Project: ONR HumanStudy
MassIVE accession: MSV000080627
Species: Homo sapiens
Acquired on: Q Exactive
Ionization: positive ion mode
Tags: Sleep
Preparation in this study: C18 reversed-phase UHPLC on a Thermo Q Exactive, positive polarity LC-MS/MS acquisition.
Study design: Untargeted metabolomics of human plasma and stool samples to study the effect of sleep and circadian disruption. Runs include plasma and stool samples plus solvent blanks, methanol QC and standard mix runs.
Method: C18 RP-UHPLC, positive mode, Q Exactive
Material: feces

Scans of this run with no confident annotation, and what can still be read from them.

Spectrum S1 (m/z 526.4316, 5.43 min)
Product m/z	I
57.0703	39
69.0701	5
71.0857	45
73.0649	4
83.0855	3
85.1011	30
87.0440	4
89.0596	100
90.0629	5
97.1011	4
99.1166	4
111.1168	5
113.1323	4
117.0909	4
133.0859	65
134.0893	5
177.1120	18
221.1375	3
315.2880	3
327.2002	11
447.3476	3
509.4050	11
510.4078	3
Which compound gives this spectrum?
Tentatively CCCCCCCCCCCCCOCCOCCOCCOCCOCCOCCOCCO or a related isomer (C27H56O8, [M+NH4]+). Likely class: Organooxygen compounds.
Peaks:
57.0703 C4H9+
69.0701 C5H9+
71.0857 C5H11+
73.0649 C4H9O+
85.1011 C6H13+
99.1166 C7H15+
111.1168 C8H15+
117.0909 C6H13O2+
327.2002 C14H31O8+
509.4050 C27H57O8+ (loss of NH3)
Chance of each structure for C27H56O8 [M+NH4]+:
CCCCCCCCCCCCCOCCOCCOCCOCCOCCOCCOCCO, p=0.68
CC(C)CCCCCCCCCCOCCOCCOCCOCCOCCOCCOCCO, p=0.04
not listed, p=0.28

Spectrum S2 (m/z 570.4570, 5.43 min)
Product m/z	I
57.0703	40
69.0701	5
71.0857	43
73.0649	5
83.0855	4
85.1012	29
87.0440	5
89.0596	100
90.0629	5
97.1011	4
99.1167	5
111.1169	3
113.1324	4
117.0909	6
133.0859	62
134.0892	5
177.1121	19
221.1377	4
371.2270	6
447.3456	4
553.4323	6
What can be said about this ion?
Tentatively CCCCCCCCCCCCCOCCOCCOCCOCCOCCOCCOCCOCCO or a related isomer (C29H60O9, [M+NH4]+). Likely class: Organooxygen compounds.
Peaks:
57.0703 C4H9+
69.0701 C5H9+
71.0857 C5H11+
73.0649 C4H9O+
85.1012 C6H13+
87.0440 C4H7O2+
89.0596 C4H9O2+
99.1167 C7H15+
117.0909 C6H13O2+
133.0859 C6H13O3+
177.1121 C8H17O4+
371.2270 C16H35O9+
553.4323 C29H61O9+ (loss of NH3)
Chance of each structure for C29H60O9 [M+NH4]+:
CCCCCCCCCCCCCOCCOCCOCCOCCOCCOCCOCCOCCO, p=0.41
CC(C)CCCCCCCCCCOCCOCCOCCOCCOCCOCCOCCOCCO, p=0.10
not listed, p=0.49

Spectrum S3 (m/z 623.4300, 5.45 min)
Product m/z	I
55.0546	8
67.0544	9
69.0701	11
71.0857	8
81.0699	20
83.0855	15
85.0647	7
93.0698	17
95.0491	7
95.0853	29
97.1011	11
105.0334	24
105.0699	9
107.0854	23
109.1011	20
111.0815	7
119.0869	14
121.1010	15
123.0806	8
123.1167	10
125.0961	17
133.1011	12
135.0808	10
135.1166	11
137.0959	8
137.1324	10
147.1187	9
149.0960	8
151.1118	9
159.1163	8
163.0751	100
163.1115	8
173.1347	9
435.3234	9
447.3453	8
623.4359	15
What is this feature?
Small ions: 133.1011 C10H13+, 111.0815 C7H11O+, 105.0699 C8H9+, 97.1011 C7H13+, 83.0855 C6H11+, 81.0699 C6H9+, 71.0857 C5H11+, 69.0701 C5H9+, 67.0544 C5H7+, 55.0546 C4H7+. Candidate ion formulas, none certain: C39H59O6+, score 0.15. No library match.

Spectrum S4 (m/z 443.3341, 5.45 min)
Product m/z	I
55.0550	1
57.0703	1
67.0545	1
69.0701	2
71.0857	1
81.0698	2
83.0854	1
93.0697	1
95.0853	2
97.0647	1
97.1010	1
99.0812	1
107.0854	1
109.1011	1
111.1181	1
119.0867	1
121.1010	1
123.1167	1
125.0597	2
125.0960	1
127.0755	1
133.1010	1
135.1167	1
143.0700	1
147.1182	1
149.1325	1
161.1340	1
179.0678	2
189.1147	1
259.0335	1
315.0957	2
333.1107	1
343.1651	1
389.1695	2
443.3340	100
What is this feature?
Likely formula C23H48O6 ([M+Na]+, ion C23H48NaO6+). Another ion of the same compound would help confirm this.
Peaks:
55.0550 C4H7+
57.0703 C4H9+
67.0545 C5H7+
69.0701 C5H9+
71.0857 C5H11+
81.0698 C6H9+
83.0854 C6H11+
93.0697 C7H9+
95.0853 C7H11+
97.0647 C6H9O+
97.1010 C7H13+
99.0812 C6H11O+
107.0854 C8H11+
109.1011 C8H13+
111.1181 C8H15+
119.0867 C9H11+
121.1010 C9H13+
123.1167 C9H15+
125.0597 C7H9O2+
127.0755 C7H11O2+
133.1010 C10H13+
135.1167 C10H15+
143.0700 C7H11O3+
147.1182 C11H15+
149.1325 C11H17+
161.1340 C12H17+
443.3340 C23H48NaO6+ precursor

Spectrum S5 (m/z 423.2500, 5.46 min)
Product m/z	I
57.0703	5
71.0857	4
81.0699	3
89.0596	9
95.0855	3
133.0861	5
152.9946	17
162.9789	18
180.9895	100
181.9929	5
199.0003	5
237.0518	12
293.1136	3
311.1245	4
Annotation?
Ion formula probably C20H40O7P+.
Peaks:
57.0703 C4H9+
71.0857 C5H11+
89.0596 C4H9O2+
133.0861 C6H13O3+
152.9946 C3H6O5P+
162.9789 C4H4O5P+
180.9895 C4H6O6P+
199.0003 C4H8O7P+
237.0518 C8H14O6P+
Chance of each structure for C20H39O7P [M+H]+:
(1,4-dioctoxy-1,4-dioxobutan-2-yl)phosphonic acid, CCCCCCCCOC(=O)CC(C(=O)OCCCCCCCC)P(=O)(O)O, p=0.13
dibutyl 2-dibutoxyphosphorylbutanedioate, CCCCOC(=O)CC(C(=O)OCCCC)P(=O)(OCCCC)OCCCC, p=0.09
not listed, p=0.78

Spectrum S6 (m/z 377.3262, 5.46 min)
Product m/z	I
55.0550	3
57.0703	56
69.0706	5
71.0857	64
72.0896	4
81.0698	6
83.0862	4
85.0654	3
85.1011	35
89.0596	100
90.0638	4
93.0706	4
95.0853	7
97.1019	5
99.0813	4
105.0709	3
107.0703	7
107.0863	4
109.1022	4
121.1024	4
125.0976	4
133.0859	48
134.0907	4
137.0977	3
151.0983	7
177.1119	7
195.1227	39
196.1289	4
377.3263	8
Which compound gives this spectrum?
Tentatively 2-[2-[2-(2-tridecoxyethoxy)ethoxy]ethoxy]ethanol, CCCCCCCCCCCCCOCCOCCOCCOCCO or a related isomer (C21H44O5, [M+H]+).
Peaks:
57.0703 C4H9+
69.0706 C5H9+
71.0857 C5H11+
81.0698 C6H9+
83.0862 C6H11+
85.1011 C6H13+
95.0853 C7H11+
97.1019 C7H13+
99.0813 C6H11O+
107.0703 C4H11O3+
107.0863 C8H11+
195.1227 C8H19O5+
377.3263 C21H45O5+ precursor
Chance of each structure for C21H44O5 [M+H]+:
2-[2-[2-(2-tridecoxyethoxy)ethoxy]ethoxy]ethanol, CCCCCCCCCCCCCOCCOCCOCCOCCO, p=0.57
not listed, p=0.43

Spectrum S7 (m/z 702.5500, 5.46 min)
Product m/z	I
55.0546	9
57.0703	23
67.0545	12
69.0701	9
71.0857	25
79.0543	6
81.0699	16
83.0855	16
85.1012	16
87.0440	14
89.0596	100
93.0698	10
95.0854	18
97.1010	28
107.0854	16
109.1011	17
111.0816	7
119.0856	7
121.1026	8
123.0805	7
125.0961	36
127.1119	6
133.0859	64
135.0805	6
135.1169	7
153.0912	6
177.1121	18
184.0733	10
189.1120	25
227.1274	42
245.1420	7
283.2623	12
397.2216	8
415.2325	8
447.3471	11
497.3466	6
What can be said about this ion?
Small ions: 135.1169 C10H15+, 121.1026 C9H13+, 119.0856 C9H11+, 111.0816 C7H11O+, 97.1010 C7H13+, 89.0596 C4H9O2+, 87.0440 C4H7O2+, 85.1012 C6H13+, 83.0855 C6H11+, 81.0699 C6H9+, 79.0543 C6H7+, 71.0857 C5H11+, 69.0701 C5H9+, 67.0545 C5H7+, 57.0703 C4H9+, 55.0546 C4H7+. Candidate ion formulas, none certain: C39H76NO9+, score 0.33. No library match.

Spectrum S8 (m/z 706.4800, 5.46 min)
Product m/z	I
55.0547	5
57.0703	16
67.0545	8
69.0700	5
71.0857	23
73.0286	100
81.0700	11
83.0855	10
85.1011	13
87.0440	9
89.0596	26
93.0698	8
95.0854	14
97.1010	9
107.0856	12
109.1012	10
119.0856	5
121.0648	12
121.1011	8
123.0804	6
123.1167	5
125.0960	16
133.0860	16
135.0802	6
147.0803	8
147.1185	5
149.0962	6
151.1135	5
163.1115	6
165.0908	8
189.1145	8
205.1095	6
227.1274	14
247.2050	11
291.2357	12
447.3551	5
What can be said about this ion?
Likely formula C36H64O12 ([M+NH4]+, ion C36H68NO12+). This scan alone may not settle the call.
Peaks:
55.0547 C4H7+
57.0703 C4H9+
67.0545 C5H7+
69.0700 C5H9+
71.0857 C5H11+
73.0286 C3H5O2+
81.0700 C6H9+
83.0855 C6H11+
85.1011 C6H13+
87.0440 C4H7O2+
89.0596 C4H9O2+
93.0698 C7H9+
95.0854 C7H11+
97.1010 C7H13+
107.0856 C8H11+
109.1012 C8H13+
119.0856 C9H11+
121.0648 C8H9O+
121.1011 C9H13+
123.1167 C9H15+
133.0860 C6H13O3+
135.0802 C9H11O+
147.0803 C10H11O+
149.0962 C10H13O+
163.1115 C11H15O+
165.0908 C10H13O2+
227.1274 C12H19O4+
247.2050 C17H27O+
Chance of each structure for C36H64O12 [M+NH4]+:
CCCCCCCCCc1ccc(OCCOCCOCCOCCOCCOCCOCCOCCOCCOCCOC=O)cc1 (in silico), p=0.11
CCCCCCCCCc1ccc(OCCOCCOCCOCCOCCOCCOCCOCCOCCOCC(=O)OC)cc1, p=0.06
CCCCCCCCCc1ccc(OCCOCCOCCOCCOCCOCCOCCOCCOCCOCCC(=O)O)cc1, p=0.05
not listed, p=0.78

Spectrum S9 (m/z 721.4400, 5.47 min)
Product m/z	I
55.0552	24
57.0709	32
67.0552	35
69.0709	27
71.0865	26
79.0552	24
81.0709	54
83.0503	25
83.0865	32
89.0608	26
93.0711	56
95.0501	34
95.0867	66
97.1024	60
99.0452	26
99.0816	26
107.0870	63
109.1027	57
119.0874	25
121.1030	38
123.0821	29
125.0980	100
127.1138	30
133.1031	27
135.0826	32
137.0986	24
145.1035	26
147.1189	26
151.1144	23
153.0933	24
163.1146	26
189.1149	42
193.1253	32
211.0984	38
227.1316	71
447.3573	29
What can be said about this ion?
Small ions: 109.1027 C8H13+, 107.0870 C8H11+, 99.0816 C6H11O+, 99.0452 C5H7O2+, 97.1024 C7H13+, 95.0867 C7H11+, 93.0711 C7H9+, 89.0608 C4H9O2+, 83.0865 C6H11+, 83.0503 C5H7O+, 81.0709 C6H9+, 79.0552 C6H7+, 71.0865 C5H11+, 69.0709 C5H9+, 67.0552 C5H7+, 57.0709 C4H9+, 55.0552 C4H7+. No formula scored well. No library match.

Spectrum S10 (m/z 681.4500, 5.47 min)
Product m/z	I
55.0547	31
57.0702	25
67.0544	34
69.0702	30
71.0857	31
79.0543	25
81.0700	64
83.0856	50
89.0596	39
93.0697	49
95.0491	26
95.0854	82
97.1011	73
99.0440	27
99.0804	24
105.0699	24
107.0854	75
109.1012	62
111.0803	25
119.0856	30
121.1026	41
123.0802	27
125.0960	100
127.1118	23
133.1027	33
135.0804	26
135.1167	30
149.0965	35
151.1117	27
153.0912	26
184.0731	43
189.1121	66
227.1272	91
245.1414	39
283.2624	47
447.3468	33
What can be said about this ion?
Small ions: 121.1026 C9H13+, 119.0856 C9H11+, 109.1012 C8H13+, 105.0699 C8H9+, 97.1011 C7H13+, 89.0596 C4H9O2+, 83.0856 C6H11+, 81.0700 C6H9+, 79.0543 C6H7+, 71.0857 C5H11+, 69.0702 C5H9+, 67.0544 C5H7+, 57.0702 C4H9+, 55.0547 C4H7+. No formula scored well. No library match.

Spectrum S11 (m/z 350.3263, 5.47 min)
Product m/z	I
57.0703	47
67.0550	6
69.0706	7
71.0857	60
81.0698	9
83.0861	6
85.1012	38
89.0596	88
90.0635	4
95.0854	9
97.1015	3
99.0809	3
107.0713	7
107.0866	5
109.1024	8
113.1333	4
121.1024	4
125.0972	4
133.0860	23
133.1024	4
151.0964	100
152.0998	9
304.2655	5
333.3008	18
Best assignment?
Tentatively 2-[2-(2-tridecoxyethoxy)ethoxy]ethanol, CCCCCCCCCCCCCOCCOCCOCCO or a related isomer (C19H40O4, [M+NH4]+).
Peaks:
57.0703 C4H9+
67.0550 C5H7+
69.0706 C5H9+
71.0857 C5H11+
81.0698 C6H9+
83.0861 C6H11+
85.1012 C6H13+
95.0854 C7H11+
107.0713 C4H11O3+
107.0866 C8H11+
109.1024 C8H13+
113.1333 C8H17+
133.1024 C10H13+
151.0964 C6H15O4+
333.3008 C19H41O4+ (loss of NH3)
Chance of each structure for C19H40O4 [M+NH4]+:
2-[2-(2-tridecoxyethoxy)ethoxy]ethanol, CCCCCCCCCCCCCOCCOCCOCCO, p=0.57
2-[2-[2-(11-methyldodecoxy)ethoxy]ethoxy]ethanol, CC(C)CCCCCCCCCCOCCOCCOCCO, p=0.07
not listed, p=0.36

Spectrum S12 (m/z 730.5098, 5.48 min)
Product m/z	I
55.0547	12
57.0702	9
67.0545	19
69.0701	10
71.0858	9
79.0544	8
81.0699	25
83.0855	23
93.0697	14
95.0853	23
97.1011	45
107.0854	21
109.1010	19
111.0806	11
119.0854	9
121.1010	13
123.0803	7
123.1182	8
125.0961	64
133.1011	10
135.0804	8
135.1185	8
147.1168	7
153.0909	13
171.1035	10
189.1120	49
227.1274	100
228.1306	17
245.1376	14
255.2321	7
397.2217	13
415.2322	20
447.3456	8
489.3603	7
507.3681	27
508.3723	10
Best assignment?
Ion formula probably C39H72NO11+.
Peaks:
55.0547 C4H7+
57.0702 C4H9+
67.0545 C5H7+
69.0701 C5H9+
71.0858 C5H11+
79.0544 C6H7+
81.0699 C6H9+
83.0855 C6H11+
93.0697 C7H9+
95.0853 C7H11+
97.1011 C7H13+
107.0854 C8H11+
109.1010 C8H13+
111.0806 C7H11O+
119.0854 C9H11+
121.1010 C9H13+
123.1182 C9H15+
133.1011 C10H13+
135.0804 C9H11O+
147.1168 C11H15+
153.0909 C9H13O2+
189.1120 C9H17O4+
227.1274 C12H19O4+
245.1376 C12H21O5+
255.2321 C16H31O2+
397.2217 C21H33O7+
415.2322 C21H35O8+
447.3456 C28H47O4+
507.3681 C30H51O6+

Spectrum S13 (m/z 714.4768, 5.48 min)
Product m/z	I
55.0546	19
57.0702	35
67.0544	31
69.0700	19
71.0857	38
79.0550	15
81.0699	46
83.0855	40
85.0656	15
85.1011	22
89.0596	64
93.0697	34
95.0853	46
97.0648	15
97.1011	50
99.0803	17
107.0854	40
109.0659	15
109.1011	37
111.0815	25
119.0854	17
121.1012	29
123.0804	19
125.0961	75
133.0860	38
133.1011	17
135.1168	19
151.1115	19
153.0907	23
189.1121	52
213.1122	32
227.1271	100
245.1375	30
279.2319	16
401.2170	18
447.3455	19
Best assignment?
Ion formula probably C38H68NO11+.
Peaks:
55.0546 C4H7+
57.0702 C4H9+
67.0544 C5H7+
69.0700 C5H9+
71.0857 C5H11+
79.0550 C6H7+
81.0699 C6H9+
83.0855 C6H11+
85.0656 C5H9O+
85.1011 C6H13+
93.0697 C7H9+
95.0853 C7H11+
97.0648 C6H9O+
97.1011 C7H13+
99.0803 C6H11O+
107.0854 C8H11+
109.0659 C7H9O+
109.1011 C8H13+
111.0815 C7H11O+
119.0854 C9H11+
121.1012 C9H13+
133.1011 C10H13+
135.1168 C10H15+
151.1115 C10H15O+
153.0907 C9H13O2+
189.1121 C9H17O4+
213.1122 C11H17O4+
227.1271 C12H19O4+
245.1375 C12H21O5+
279.2319 C18H31O2+
401.2170 C20H33O8+
447.3455 C28H47O4+

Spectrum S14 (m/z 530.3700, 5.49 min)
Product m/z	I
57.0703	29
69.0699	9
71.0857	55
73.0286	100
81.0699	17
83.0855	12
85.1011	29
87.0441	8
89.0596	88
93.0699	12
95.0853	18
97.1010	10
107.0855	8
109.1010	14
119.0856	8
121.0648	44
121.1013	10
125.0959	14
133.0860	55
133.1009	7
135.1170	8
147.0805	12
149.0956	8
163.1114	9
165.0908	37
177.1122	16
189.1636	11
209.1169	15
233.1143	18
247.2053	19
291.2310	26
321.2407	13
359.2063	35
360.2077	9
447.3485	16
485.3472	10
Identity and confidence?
Tentatively CCCCCCCCc1ccc(OCCOCCOCCOCCOCCOCCOCC=O)cc1 or a related isomer (C28H48O8, [M+NH4]+).
Peaks:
57.0703 C4H9+
69.0699 C5H9+
71.0857 C5H11+
73.0286 C3H5O2+
81.0699 C6H9+
83.0855 C6H11+
85.1011 C6H13+
87.0441 C4H7O2+
93.0699 C7H9+
95.0853 C7H11+
97.1010 C7H13+
107.0855 C8H11+
109.1010 C8H13+
119.0856 C9H11+
121.0648 C8H9O+
121.1013 C9H13+
133.1009 C10H13+
135.1170 C10H15+
147.0805 C10H11O+
149.0956 C10H13O+
163.1114 C11H15O+
165.0908 C10H13O2+
189.1636 C14H21+
209.1169 C12H17O3+
247.2053 C17H27O+
291.2310 C19H31O2+
321.2407 C20H33O3+
359.2063 C18H31O7+
485.3472 C27H49O7+ (loss of CH3NO)

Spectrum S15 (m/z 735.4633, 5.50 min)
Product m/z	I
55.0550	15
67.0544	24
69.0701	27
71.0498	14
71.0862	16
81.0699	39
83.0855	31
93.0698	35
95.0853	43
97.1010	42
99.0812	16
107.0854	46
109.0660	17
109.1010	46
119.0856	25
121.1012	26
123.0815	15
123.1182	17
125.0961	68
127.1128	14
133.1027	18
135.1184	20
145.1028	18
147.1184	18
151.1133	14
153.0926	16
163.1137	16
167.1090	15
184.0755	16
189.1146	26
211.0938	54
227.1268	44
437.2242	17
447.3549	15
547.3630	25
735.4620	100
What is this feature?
Ion formula probably C39H68NaO11+.
Peaks:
55.0550 C4H7+
67.0544 C5H7+
69.0701 C5H9+
71.0498 C4H7O+
71.0862 C5H11+
81.0699 C6H9+
83.0855 C6H11+
93.0698 C7H9+
95.0853 C7H11+
97.1010 C7H13+
99.0812 C6H11O+
107.0854 C8H11+
109.0660 C7H9O+
109.1010 C8H13+
119.0856 C9H11+
121.1012 C9H13+
123.1182 C9H15+
127.1128 C8H15O+
133.1027 C10H13+
211.0938 C9H16NaO4+
735.4620 C39H68NaO11+ precursor
